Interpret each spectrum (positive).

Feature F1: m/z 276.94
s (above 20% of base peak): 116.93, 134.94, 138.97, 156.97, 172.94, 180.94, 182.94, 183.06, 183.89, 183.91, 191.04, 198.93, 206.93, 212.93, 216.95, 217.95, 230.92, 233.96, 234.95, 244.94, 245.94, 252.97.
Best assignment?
Reads as inorganic or metal-containing ion. Eluted at 74 s.

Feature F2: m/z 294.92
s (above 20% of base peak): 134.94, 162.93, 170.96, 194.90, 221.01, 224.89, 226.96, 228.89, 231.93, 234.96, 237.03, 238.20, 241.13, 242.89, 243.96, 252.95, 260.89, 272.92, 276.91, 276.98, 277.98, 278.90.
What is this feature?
Reads as inorganic or metal-containing ion. Eluted at 90 s.

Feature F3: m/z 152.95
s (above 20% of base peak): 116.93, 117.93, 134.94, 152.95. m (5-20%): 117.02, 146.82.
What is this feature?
Reads as inorganic or metal-containing ion. Eluted at 65 s.

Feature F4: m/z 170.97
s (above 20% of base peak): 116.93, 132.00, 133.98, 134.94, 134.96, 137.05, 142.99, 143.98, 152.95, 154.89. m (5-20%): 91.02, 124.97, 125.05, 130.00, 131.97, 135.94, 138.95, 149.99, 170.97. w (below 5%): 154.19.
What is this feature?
Reads as inorganic or metal-containing ion. Eluted at 78 s.

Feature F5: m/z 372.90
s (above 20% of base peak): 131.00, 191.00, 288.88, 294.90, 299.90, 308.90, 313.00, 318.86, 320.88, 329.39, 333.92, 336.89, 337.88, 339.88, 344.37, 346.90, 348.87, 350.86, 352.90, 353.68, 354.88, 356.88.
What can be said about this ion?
Reads as inorganic or metal-containing ion. Eluted at 89 s.

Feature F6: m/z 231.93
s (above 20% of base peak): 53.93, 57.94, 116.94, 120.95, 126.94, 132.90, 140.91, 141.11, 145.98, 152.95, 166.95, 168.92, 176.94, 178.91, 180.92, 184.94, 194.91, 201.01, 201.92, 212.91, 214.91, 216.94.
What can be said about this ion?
Reads as inorganic or metal-containing ion. Eluted at 78 s.

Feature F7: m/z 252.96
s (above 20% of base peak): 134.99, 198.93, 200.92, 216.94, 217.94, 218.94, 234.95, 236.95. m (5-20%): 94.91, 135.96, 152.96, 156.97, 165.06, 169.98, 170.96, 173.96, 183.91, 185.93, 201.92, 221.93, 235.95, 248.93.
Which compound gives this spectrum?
Reads as inorganic or metal-containing ion. Eluted at 75 s.

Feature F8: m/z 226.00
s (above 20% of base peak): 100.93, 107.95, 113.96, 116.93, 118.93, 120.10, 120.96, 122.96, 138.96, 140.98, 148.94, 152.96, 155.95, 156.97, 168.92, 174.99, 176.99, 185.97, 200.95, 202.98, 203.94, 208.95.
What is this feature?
Reads as inorganic or metal-containing ion. Eluted at 72 s.

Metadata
Species named by the depositors: Bryozoan and Tunicates
Mass spectrometer: maXis
Preparation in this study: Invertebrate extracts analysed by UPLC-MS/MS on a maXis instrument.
Study design: Extracts of bryozoan and tunicate invertebrates from a reef were profiled by UPLC-MS/MS for molecular networking.
This injection: material: invertebrate extract (bryozoan or tunicate); method: UPLC-MS/MS, maXis
Dataset: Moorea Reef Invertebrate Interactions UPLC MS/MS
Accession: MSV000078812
